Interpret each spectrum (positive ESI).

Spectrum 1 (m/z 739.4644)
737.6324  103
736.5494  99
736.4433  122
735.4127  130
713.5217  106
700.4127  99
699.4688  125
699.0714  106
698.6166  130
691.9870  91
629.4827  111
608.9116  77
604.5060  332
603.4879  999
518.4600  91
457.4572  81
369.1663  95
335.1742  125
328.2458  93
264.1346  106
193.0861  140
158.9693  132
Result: Ion formula probably C39H73KO8P+. Another ion of the same compound would help confirm this. Confidence 0.75. Eluted at 10.9 min.
Assigned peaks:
  m/z 603.4879 C38H68O3P+ loss of CH5KO5
  m/z 457.4572 C29H61O3+
  m/z 193.0861 C11H13O3+

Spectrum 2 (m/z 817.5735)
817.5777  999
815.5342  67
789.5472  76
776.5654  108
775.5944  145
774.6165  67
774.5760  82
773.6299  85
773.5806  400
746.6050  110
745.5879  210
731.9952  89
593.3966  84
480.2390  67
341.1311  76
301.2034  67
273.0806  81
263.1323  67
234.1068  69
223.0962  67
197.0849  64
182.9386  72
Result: Precursor loses CO2 to 773.5806. Eluted at 11.0 min.

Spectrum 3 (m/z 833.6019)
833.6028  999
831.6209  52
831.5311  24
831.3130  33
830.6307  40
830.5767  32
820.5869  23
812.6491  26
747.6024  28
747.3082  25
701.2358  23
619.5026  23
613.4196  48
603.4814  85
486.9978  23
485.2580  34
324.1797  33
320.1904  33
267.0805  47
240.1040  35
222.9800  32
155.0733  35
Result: Precursor loses C3H2O3 to 747.6024. Eluted at 11.1 min.

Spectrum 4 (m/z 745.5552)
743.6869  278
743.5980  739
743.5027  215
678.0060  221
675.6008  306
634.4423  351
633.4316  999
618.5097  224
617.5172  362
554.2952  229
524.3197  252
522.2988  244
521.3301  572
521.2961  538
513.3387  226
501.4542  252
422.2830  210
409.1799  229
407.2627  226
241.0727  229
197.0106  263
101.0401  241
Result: Ion formula probably C45H77O8+. This scan alone may not settle the call. Eluted at 11.1 min.

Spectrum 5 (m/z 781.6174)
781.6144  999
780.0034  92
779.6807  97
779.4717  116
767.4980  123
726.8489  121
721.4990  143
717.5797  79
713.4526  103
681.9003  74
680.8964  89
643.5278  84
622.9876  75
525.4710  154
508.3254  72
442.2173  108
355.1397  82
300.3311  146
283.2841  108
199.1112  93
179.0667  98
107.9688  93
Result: Ion formula probably C45H86N2O6P+. This scan alone may not settle the call. Eluted at 11.4 min.

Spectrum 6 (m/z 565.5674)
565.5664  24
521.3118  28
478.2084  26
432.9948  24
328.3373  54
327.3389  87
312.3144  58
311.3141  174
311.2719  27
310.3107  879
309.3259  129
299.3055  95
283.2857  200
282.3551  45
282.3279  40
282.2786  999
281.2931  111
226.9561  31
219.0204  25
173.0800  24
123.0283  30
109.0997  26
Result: Likely N-[2-(hexadecanoylamino)ethyl]octadecanamide, CCCCCCCCCCCCCCCCCC(=O)NCCNC(=O)CCCCCCCCCCCCCCC or a close isomer (C36H72N2O2, [M+H]+). Confidence 0.72. Eluted at 11.4 min.
Assigned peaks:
  m/z 565.5664 precursor
  m/z 327.3389 C20H43N2O+
  m/z 310.3107 C20H40NO+
  m/z 309.3259 C20H41N2+
  m/z 299.3055 C18H39N2O+
  m/z 282.2786 C18H36NO+
  m/z 281.2931 C18H37N2+
Ranked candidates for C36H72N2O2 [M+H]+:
  N-[2-(hexadecanoylamino)ethyl]octadecanamide, CCCCCCCCCCCCCCCCCC(=O)NCCNC(=O)CCCCCCCCCCCCCCC 0.72
  none of these 0.28

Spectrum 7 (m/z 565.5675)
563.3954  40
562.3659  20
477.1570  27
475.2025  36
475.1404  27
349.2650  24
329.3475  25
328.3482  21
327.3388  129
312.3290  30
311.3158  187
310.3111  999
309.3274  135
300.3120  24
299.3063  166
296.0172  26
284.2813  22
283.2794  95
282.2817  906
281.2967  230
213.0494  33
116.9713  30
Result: Likely N-[2-(hexadecanoylamino)ethyl]octadecanamide, CCCCCCCCCCCCCCCCCC(=O)NCCNC(=O)CCCCCCCCCCCCCCC or a close isomer (C36H72N2O2, [M+H]+). Likely class: Fatty Acyls. Confidence 0.73. Eluted at 11.5 min.
Assigned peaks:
  m/z 327.3388 C20H43N2O+
  m/z 310.3111 C20H40NO+
  m/z 309.3274 C20H41N2+
  m/z 299.3063 C18H39N2O+
  m/z 281.2967 C18H37N2+
Ranked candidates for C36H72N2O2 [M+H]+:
  N-[2-(hexadecanoylamino)ethyl]octadecanamide, CCCCCCCCCCCCCCCCCC(=O)NCCNC(=O)CCCCCCCCCCCCCCC 0.73
  none of these 0.27

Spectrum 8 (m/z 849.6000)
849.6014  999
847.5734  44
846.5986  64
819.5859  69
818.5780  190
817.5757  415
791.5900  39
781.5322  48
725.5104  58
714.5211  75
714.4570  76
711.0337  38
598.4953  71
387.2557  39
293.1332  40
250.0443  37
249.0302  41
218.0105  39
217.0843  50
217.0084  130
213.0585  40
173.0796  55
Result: Precursor loses CH2O to 819.5859, CH4O to 817.5757, C5H8 to 781.5322. Eluted at 11.5 min.

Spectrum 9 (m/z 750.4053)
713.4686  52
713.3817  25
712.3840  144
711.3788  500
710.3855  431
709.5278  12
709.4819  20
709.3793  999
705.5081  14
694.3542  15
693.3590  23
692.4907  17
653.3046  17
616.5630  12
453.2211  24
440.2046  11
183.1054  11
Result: Candidate ion formulas, none certain: C39H60NO13+ (score 0.18, explains 75%). Eluted at 11.6 min.

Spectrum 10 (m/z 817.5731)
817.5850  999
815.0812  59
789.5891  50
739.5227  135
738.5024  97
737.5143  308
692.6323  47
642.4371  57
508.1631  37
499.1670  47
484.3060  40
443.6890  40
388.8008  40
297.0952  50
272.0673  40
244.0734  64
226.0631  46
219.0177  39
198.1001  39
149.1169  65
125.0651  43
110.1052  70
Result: Precursor loses C6H6 to 739.5227. Small ions: 149.1169 C7H17O3+. Eluted at 11.7 min.

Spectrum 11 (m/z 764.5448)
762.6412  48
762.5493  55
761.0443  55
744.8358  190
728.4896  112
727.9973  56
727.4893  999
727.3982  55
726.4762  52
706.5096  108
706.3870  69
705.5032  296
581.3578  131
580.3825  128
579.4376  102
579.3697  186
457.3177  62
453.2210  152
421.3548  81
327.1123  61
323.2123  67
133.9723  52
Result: Ion formula probably C40H79NO10P+. Another ion of the same compound would help confirm this. Much of the strong signal is not assigned to this ion. Eluted at 11.9 min.

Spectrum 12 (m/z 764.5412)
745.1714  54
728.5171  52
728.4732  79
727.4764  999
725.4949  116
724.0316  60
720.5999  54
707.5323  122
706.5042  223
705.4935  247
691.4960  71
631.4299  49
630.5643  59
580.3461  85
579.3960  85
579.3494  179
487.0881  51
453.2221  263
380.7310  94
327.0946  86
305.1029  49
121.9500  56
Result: Ion formula probably C40H79NO10P+. Another ion of the same compound would help confirm this. Much of the strong signal is not assigned to this ion. Eluted at 12.0 min.

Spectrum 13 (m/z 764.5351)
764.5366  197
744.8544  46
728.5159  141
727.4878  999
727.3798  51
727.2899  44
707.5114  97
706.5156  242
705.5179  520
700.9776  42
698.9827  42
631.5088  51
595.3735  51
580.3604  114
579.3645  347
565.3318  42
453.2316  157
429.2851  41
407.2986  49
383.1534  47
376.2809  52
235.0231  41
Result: Ion formula probably C40H79NO10P+. Another ion of the same compound would help confirm this. Much of the strong signal is not assigned to this ion. Eluted at 12.0 min.

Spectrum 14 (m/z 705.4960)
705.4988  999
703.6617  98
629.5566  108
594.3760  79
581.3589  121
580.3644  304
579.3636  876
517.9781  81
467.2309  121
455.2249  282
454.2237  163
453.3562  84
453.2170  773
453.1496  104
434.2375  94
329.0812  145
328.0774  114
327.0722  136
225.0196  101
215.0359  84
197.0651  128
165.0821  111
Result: Ion formula probably C45H70O4P+. Eluted at 12.0 min.

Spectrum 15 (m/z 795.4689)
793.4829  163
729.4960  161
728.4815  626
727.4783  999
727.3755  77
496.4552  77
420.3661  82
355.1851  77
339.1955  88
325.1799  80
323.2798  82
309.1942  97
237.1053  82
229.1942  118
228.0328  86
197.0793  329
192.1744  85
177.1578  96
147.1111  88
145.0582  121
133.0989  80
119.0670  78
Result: Small ions: 147.1111 C6H15N2O2+. Eluted at 12.0 min.

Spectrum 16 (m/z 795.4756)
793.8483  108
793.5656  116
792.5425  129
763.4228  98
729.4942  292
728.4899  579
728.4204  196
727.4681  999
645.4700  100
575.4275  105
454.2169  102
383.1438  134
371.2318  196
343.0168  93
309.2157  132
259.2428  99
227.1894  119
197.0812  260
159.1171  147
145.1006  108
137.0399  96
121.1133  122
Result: Small ions: 159.1171 C12H15+, 145.1006 C11H13+. Eluted at 12.0 min.

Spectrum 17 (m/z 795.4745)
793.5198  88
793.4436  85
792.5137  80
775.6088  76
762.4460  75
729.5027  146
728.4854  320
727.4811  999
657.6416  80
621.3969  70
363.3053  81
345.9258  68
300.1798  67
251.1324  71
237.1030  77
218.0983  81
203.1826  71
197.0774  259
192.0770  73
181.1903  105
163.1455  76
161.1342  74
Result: Unassigned. Eluted at 12.1 min.

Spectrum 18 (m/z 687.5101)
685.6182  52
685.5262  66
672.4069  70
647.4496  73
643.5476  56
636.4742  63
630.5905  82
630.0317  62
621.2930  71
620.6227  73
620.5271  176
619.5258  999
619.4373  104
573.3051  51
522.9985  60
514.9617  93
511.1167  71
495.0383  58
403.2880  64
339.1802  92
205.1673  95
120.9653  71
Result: Reads as inorganic or metal-containing ion. This scan alone may not settle the call. Confidence 0.65. Eluted at 12.1 min.

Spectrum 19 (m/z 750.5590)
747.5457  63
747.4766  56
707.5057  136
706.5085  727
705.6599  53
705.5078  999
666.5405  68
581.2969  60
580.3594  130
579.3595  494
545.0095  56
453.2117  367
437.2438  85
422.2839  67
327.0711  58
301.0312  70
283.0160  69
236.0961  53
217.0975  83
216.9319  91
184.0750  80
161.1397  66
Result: Small ions: 161.1397 C6H17N4O+. Candidate ion formulas, none certain: C40H81NO9P+ (score 0.20, explains 83%). Eluted at 12.1 min.

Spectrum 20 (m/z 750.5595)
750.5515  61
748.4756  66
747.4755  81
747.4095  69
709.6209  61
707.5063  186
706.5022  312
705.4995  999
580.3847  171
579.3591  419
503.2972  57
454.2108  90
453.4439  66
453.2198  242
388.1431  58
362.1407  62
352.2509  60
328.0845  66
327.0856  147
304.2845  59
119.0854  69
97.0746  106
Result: Precursor loses C2H7N to 705.4995. Small ions: 119.0854 C9H11+. Eluted at 12.2 min.

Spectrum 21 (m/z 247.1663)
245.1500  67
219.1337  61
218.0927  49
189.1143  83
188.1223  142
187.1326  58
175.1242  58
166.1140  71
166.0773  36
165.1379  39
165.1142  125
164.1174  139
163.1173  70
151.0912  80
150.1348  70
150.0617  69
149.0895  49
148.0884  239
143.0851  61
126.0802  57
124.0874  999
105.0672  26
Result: Ion formula C12H19N6+; adduct and structure open. This scan alone may not settle the call. Confidence 0.93. Eluted at 12.3 min.
Assigned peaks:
  m/z 219.1337 C10H15N6+ loss of C2H4
  m/z 189.1143 C10H13N4+ loss of C2H6N2
  m/z 165.1142 C8H13N4+ loss of C4H6N2
  m/z 164.1174 C9H14N3+ loss of C3H5N3
  m/z 124.0874 C6H10N3+ loss of C6H9N3

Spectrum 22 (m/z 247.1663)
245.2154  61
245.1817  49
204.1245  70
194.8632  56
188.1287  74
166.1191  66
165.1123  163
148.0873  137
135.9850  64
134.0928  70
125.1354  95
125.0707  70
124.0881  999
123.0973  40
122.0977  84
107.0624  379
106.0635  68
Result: Ion formula C12H19N6+; adduct and structure open. This scan alone may not settle the call. Eluted at 12.3 min.

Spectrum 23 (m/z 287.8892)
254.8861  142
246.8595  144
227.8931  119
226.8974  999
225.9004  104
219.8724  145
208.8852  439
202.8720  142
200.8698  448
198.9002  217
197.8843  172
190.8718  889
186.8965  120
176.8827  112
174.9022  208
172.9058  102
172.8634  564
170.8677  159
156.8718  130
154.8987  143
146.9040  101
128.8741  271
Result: Ion formula probably C4H5Cl2KNO5S+. This scan alone may not settle the call. Eluted at 12.5 min.

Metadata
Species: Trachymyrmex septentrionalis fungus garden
MS platform: maXis
Extract: DCM:MeOH 2:1
Material: fungus garden
Method: C18 UHPLC, maXis Q-TOF ESI
Dataset: 20180213 NSF FGA metadata MassIVE
Keywords: Fungus-growing Ants, Trachymyrmex septentrionalis
